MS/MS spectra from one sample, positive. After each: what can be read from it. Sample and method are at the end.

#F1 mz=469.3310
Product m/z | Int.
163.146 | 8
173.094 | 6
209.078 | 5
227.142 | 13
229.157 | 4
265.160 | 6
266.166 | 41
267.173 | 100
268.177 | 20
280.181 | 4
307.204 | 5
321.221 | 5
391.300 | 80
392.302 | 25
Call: Tentative composition C30H45O4+. Likely class: Steroids and steroid derivatives. RT = 6.5 min.
Assigned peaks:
- m/z 163.146 C12H19+
- m/z 173.094 C12H13O+
- m/z 227.142 C16H19O+
- m/z 266.166 C19H22O+•
- m/z 267.173 C19H23O+
- m/z 307.204 C22H27O+
- m/z 321.221 C23H29O+

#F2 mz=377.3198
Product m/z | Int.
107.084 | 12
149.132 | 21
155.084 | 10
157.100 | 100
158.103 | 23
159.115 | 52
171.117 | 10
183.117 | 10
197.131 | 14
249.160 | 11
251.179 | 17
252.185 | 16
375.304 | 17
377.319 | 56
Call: Tentative composition C28H41+. RT = 6.6 min.
Assigned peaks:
- m/z 107.084 C8H11+
- m/z 149.132 C11H17+
- m/z 155.084 C12H11+
- m/z 157.100 C12H13+
- m/z 159.115 C12H15+
- m/z 197.131 C15H17+
- m/z 249.160 C19H21+
- m/z 251.179 C19H23+
- m/z 252.185 C19H24+•
- m/z 377.319 C28H41+ (precursor)

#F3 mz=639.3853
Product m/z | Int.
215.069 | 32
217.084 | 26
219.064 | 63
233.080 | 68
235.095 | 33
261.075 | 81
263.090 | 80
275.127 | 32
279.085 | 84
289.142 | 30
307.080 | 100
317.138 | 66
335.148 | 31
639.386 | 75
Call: Tentative composition C36H56NaO8+. RT = 6.8 min.
Assigned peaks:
- m/z 215.069 C13H11O3+
- m/z 217.084 C13H13O3+
- m/z 219.064 C12H11O4+
- m/z 233.080 C13H13O4+
- m/z 235.095 C13H15O4+
- m/z 261.075 C14H13O5+
- m/z 263.090 C14H15O5+
- m/z 275.127 C16H19O4+
- m/z 279.085 C14H15O6+
- m/z 289.142 C17H21O4+
- m/z 307.080 C15H15O7+
- m/z 317.138 C18H21O5+
- m/z 335.148 C18H23O6+
- m/z 639.386 C36H56NaO8+ (precursor)

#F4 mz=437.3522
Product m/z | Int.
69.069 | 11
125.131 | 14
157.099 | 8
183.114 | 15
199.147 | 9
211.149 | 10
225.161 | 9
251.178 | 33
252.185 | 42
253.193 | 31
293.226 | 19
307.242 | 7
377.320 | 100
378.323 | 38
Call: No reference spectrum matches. Formula candidates: C29H45N2O+, score 0.36. Small ions: 157.099 C12H13+, 125.131 C9H17+, 69.069 C5H9+. RT = 6.8 min

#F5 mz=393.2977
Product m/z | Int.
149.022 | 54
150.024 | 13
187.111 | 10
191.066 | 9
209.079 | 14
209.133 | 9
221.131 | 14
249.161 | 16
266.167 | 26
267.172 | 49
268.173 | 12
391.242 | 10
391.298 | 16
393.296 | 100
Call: Tentative composition C22H42NaO4+. This scan alone may not settle the call. RT = 6.8 min

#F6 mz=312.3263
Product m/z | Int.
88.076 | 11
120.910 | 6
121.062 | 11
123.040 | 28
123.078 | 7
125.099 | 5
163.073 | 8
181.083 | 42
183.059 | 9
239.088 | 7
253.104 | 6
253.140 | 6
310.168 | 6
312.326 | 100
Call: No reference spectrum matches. Formula: undetermined. Small ions: 88.076 C4H10NO+. RT = 6.8 min

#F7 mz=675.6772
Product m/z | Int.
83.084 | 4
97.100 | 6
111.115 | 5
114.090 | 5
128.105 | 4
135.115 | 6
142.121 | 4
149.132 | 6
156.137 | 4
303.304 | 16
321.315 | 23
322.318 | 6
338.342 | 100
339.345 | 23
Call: Ion formula C44H87N2O2+; adduct and structure open. RT = 6.8 min

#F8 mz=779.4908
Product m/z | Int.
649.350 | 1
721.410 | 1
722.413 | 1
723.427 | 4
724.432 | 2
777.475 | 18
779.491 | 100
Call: Tentative composition C43H71O12+. This scan alone may not settle the call. RT = 7.0 min

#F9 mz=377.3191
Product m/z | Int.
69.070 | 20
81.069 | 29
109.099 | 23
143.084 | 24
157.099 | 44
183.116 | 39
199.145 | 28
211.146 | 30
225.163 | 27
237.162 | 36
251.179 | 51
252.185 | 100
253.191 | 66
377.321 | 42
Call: Tentative composition C28H41+. RT = 7.3 min.
Assigned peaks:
- m/z 69.070 C5H9+
- m/z 81.069 C6H9+
- m/z 143.084 C11H11+
- m/z 157.099 C12H13+
- m/z 183.116 C14H15+
- m/z 199.145 C15H19+
- m/z 211.146 C16H19+
- m/z 225.163 C17H21+
- m/z 237.162 C18H21+
- m/z 252.185 C19H24+•
- m/z 377.321 C28H41+ (precursor)
Chance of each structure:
- CC(C)C(C)C=CC(C)C1CC=C2C3=C(CCC21C)C1(C)CCC(O)CC1=CC3 as [M+H-H2O]+, p=0.08
- CC(C)C(C)C=CC(C)C1CCC2C3=CC=C4C=CCCC4(C)C3=CCC21C as [M+H]+, p=0.07
- none of these, p=0.85

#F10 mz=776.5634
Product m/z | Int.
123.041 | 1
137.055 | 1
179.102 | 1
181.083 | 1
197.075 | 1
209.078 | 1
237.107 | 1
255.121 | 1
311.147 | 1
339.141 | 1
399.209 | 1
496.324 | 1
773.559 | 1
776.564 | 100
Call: Likely the lipid HexCer 37:3;O3 (C43H79NO9, [M+Na]+). Another ion of the same compound would help confirm this. RT = 7.4 min.
Assigned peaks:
- m/z 179.102 C9H16NaO2+
- m/z 181.083 C10H13O3+
- m/z 237.107 C11H18NaO4+
- m/z 255.121 C13H19O5+
- m/z 311.147 C16H23O6+
- m/z 496.324 C27H46NO7+
- m/z 776.564 C43H79NNaO9+ (precursor)

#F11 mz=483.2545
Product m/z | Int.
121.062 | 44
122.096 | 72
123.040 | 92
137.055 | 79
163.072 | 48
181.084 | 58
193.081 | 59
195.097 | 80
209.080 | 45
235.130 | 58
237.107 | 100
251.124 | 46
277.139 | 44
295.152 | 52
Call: Tentative composition C23H40NaO9+. This scan alone may not settle the call. RT = 7.9 min.
Assigned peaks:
- m/z 121.062 C6H10NaO+
- m/z 137.055 C6H10NaO2+
- m/z 163.072 C8H12NaO2+
- m/z 181.084 C10H13O3+
- m/z 193.081 C9H14NaO3+
- m/z 195.097 C9H16NaO3+
- m/z 209.080 C11H13O4+
- m/z 237.107 C11H18NaO4+
- m/z 251.124 C12H20NaO4+
- m/z 277.139 C14H22NaO4+
- m/z 295.152 C16H23O5+

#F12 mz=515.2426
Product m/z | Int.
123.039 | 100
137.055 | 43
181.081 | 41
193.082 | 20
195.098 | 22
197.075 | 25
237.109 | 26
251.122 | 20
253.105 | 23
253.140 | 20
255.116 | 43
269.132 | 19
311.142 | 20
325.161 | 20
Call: Tentative composition C23H40NaO11+. This scan alone may not settle the call. RT = 8.1 min

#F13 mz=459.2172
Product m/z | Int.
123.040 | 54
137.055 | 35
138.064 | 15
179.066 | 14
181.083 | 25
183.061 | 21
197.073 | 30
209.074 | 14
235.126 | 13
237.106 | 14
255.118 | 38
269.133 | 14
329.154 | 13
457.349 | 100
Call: Probably not a sample metabolite as such: magnesium adduct ion, MgC16H38N3O8Cl+. RT = 8.1 min

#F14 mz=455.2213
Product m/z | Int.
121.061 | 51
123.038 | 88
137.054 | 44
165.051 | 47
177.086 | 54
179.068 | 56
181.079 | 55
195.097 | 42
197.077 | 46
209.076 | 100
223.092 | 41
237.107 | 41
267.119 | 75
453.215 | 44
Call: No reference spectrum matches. Formula: undetermined. RT = 8.1 min

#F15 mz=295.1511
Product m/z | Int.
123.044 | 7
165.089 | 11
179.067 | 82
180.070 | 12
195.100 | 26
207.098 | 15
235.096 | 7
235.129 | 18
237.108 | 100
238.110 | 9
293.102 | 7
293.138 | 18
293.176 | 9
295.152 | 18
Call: Tentative composition C14H24NaO5+. RT = 8.8 min.
Assigned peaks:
- m/z 165.089 C10H13O2+
- m/z 179.067 C8H12NaO3+
- m/z 195.100 C11H15O3+
- m/z 207.098 C10H16NaO3+ loss of C4H8O2
- m/z 235.129 C12H20NaO3+ loss of C2H4O2
- m/z 237.108 C11H18NaO4+ loss of C3H6O
- m/z 295.152 C14H24NaO5+ (precursor)
Chance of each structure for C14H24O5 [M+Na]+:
- 1,2-bis[(4S)-2,2-dimethyl-1,3-dioxolan-4-yl]but-3-en-2-ol, C=CC(O)(CC1COC(C)(C)O1)C1COC(C)(C)O1, p=0.16
- none of these, p=0.84

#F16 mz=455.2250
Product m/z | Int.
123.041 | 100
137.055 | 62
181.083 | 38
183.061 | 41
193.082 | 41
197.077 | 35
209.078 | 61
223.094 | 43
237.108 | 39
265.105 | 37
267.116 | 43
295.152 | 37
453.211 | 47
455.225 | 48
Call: Ion C21H36NaO9+, likely [M+Na]+ of C21H36O9; structure open. This scan alone may not settle the call. RT = 8.9 min.
Assigned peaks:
- m/z 181.083 C8H14NaO3+
- m/z 183.061 C7H12NaO4+
- m/z 193.082 C9H14NaO3+
- m/z 197.077 C8H14NaO4+
- m/z 209.078 C9H14NaO4+
- m/z 237.108 C11H18NaO4+
- m/z 295.152 C16H23O5+
- m/z 455.225 C21H36NaO9+ (precursor)

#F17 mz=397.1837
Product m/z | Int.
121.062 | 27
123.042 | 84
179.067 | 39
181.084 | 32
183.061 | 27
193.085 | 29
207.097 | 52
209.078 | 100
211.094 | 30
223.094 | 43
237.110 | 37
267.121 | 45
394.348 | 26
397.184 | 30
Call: Tentative composition C20H29O8+. This scan alone may not settle the call. Much of the strong signal is not assigned to this ion. RT = 9.1 min

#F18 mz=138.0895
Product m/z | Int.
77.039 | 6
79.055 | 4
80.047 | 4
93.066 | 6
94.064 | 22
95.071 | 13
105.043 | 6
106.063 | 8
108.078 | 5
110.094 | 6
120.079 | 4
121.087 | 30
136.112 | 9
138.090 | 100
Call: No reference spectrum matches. Formula: undetermined. Mass differences fit H2O to 120.079, CO to 110.094, CH2O to 108.078, CH4O to 106.063. Small ions: 120.079 C8H10N+, 94.064 C6H8N+. RT = 9.2 min

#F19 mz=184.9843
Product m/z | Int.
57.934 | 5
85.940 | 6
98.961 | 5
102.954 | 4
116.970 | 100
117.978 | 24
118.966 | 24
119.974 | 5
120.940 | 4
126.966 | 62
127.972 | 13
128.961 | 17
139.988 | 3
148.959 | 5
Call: Likely inorganic or metal-containing ion. RT = 9.3 min

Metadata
Sample origin: Talaromyces pinophilus
Instrument: impact HD
Study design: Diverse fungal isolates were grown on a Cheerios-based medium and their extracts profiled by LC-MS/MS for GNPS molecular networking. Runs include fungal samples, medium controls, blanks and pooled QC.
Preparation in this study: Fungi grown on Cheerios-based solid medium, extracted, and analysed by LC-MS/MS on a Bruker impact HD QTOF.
Material: fungal culture extract
Medium: Cheerios-based medium
Study: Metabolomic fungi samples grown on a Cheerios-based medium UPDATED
Tags: Metabolomic, fungi, Microbes, Cheerios
